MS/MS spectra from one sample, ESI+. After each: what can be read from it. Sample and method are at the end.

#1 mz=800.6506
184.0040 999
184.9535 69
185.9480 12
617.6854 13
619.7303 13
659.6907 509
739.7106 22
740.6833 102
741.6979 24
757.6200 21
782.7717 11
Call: Tentative composition C46H91NO7P+. This scan alone may not settle the call. Retention time: 61.5 min.

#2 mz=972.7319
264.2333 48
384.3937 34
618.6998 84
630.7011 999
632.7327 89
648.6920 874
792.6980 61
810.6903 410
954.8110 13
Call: Composition C54H102NO13+; not identified further. This scan alone may not settle the call. Retention time: 61.5 min.

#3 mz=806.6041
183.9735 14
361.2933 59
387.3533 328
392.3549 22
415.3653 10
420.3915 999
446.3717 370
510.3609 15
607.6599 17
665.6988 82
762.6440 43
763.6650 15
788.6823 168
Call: Tentative composition C47H85NO7P+. This scan alone may not settle the call. Retention time: 61.6 min.

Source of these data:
Source: Homo sapiens
Mass spectrometer: LTQ Orbitrap Velos
Preparation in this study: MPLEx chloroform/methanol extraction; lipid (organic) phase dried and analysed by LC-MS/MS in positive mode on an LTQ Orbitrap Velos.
Material: Calu-3 2B4 cells
Treatment: MERS-CoV delta35 mutant infection
Time: 3 hours
Method: lipidomics, positive mode
Dataset: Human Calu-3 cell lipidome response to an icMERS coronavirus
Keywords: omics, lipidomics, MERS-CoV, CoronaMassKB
